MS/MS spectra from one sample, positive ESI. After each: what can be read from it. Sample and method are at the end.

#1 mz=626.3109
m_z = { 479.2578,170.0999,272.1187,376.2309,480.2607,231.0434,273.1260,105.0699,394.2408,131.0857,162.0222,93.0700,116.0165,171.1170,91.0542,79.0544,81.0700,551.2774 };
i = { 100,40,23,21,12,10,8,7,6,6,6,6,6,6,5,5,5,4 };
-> Best ion formula, uncertain: C30H48N3O9S+. A better scan would help confirm this. Estimated probability 0.82. Retention time: 3.3 min.
Peak assignments: 79.0544 C6H7+ | 81.0700 C6H9+ | 91.0542 C7H7+ | 93.0700 C7H9+ | 105.0699 C8H9+ | 116.0165 C4H6NOS+ | 131.0857 C10H11+ | 162.0222 C5H8NO3S+ | 170.0999 C9H16NS+ | 171.1170 C13H15+ | 272.1187 C18H14N3+ | 376.2309 C22H34NO2S+ | 394.2408 C22H36NO3S+ | 479.2578 C25H39N2O5S+ | 551.2774 C28H43N2O7S+ loss of C2H5NO2

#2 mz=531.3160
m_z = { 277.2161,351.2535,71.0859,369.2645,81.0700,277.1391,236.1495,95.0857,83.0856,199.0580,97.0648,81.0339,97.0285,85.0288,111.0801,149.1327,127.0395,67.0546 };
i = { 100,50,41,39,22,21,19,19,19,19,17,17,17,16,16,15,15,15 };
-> Best ion formula, uncertain: C27H47O10+. Estimated probability 0.82. Retention time: 3.4 min.
Peak assignments: 67.0546 C5H7+ | 71.0859 C5H11+ | 81.0339 C5H5O+ | 81.0700 C6H9+ | 83.0856 C6H11+ | 85.0288 C4H5O2+ | 95.0857 C7H11+ | 97.0285 C5H5O2+ | 97.0648 C6H9O+ | 111.0801 C7H11O+ | 127.0395 C6H7O3+ | 149.1327 C11H17+ | 277.2161 C18H29O2+ | 351.2535 C21H35O4+ | 369.2645 C21H37O5+

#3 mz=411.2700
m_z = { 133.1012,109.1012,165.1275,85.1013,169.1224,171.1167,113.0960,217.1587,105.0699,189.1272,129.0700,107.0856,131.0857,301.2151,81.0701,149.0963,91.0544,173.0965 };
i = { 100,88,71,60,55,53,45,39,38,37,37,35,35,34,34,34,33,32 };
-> Low-mass fragments fit 171.1167 C13H15+, 169.1224 C10H17O2+, 165.1275 C11H17O+, 149.0963 C10H13O+, 133.1012 C10H13+, 131.0857 C10H11+, 129.0700 C10H9+, 109.1012 C8H13+, 107.0856 C8H11+, 105.0699 C8H9+, 91.0544 C7H7+, 85.1013 C6H13+, 81.0701 C6H9+. Candidate ion formulas, none certain: C18H39N2O8+, score 0.14. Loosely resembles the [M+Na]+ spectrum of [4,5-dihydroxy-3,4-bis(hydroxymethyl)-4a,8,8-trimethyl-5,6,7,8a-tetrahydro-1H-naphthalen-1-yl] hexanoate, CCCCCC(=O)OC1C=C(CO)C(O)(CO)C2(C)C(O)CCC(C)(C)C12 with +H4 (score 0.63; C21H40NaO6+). Retention time: 3.8 min.

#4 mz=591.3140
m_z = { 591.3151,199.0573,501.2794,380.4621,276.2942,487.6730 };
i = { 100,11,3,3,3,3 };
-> Best ion formula, uncertain: C30H48NaO10+. Estimated probability 0.81. Retention time: 3.8 min.
Peak assignments: 199.0573 C7H12NaO5+ | 591.3151 precursor
Chance of each structure for C30H48O10 [M+Na]+: CC(=O)OC1C=CC(C)C(C(C)=CC=CC(C)CC2OC2C(C)C(O)C(C)O)OC(=O)CC(O)CC(O)C1(C)O: 0.14 | other: 0.86

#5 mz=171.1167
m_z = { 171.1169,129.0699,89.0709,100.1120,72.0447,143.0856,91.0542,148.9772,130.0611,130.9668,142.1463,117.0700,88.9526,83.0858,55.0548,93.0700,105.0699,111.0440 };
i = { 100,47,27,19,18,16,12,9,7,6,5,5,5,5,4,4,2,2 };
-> Ion formula C13H15+; adduct and structure open. A better scan would help confirm this. Retention time: 4.0 min.

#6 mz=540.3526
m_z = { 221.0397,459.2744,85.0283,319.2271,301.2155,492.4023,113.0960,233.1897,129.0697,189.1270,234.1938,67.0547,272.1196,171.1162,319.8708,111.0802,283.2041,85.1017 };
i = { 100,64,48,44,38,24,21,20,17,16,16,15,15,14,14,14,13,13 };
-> Best ion formula, uncertain: C29H50NO8+. Estimated probability 0.57. Retention time: 4.0 min.
Peak assignments: 67.0547 C5H7+ | 85.0283 C4H5O2+ | 85.1017 C6H13+ | 111.0802 C7H11O+ | 113.0960 C7H13O+ | 129.0697 C10H9+ | 171.1162 C13H15+ | 189.1270 C13H17O+ | 233.1897 C16H25O+ | 272.1196 C20H16O+• | 301.2155 C20H29O2+ | 319.2271 C20H31O3+ | 459.2744 C27H39O6+ loss of C2H11NO2

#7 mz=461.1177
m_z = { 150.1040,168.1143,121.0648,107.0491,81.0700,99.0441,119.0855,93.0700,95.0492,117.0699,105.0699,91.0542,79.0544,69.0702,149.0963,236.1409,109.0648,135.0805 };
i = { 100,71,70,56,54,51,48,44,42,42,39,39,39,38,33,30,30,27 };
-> Low-mass fragments fit 149.0963 C10H13O+, 135.0805 C9H11O+, 121.0648 C8H9O+, 119.0855 C9H11+, 117.0699 C9H9+, 109.0648 C7H9O+, 107.0491 C7H7O+, 105.0699 C8H9+, 99.0441 C5H7O2+, 95.0492 C6H7O+, 93.0700 C7H9+, 91.0542 C7H7+, 81.0700 C6H9+, 79.0544 C6H7+, 69.0702 C5H9+. Candidate ion formulas, none certain: C21H21N2O10+, score 0.19. Retention time: 4.2 min.

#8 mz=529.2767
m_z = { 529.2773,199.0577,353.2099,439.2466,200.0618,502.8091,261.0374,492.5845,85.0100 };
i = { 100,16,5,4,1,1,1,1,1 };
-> Best ion formula, uncertain: C28H42NaO8+. Estimated probability 0.74. Retention time: 4.3 min.
Peak assignments: 199.0577 C7H12NaO5+ | 261.0374 C11H10NaO6+ | 529.2773 precursor
Chance of each structure for C28H42O8 [M+Na]+: Sordarin-1-methyl ester, COC(=O)C12C(C(C)C)=CC3CC1(C=O)C1CCC(C)C1CC32COC1OC(C)C(OC)C(O)C1O: 0.12 | other: 0.88

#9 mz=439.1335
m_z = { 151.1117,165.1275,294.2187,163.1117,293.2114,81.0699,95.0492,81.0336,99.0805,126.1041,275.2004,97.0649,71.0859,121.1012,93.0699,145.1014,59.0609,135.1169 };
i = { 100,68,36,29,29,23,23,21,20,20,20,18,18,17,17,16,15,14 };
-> Low-mass fragments fit 165.1275 C11H17O+, 151.1117 C10H15O+, 145.1014 C11H13+, 135.1169 C10H15+, 121.1012 C9H13+, 99.0805 C6H11O+, 97.0649 C6H9O+, 95.0492 C6H7O+, 93.0699 C7H9+, 81.0699 C6H9+, 81.0336 C5H5O+, 71.0859 C5H11+, 59.0609 C2H7N2+. Retention time: 4.3 min.

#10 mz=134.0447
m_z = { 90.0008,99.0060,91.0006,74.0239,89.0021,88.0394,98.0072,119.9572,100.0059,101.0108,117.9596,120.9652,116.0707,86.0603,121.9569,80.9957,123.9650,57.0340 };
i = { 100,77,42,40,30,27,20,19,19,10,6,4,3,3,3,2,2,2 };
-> Ion formula C4H8NO4+; adduct and structure open. Much of the strong signal is not assigned to this ion. Retention time: 6.9 min.

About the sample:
Source given for the study: environmental samples
Acquired on: Q Exactive
Preparation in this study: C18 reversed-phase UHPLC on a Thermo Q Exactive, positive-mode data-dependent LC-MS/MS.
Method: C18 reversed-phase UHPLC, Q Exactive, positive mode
Dataset: EMP 500 Metabolomics
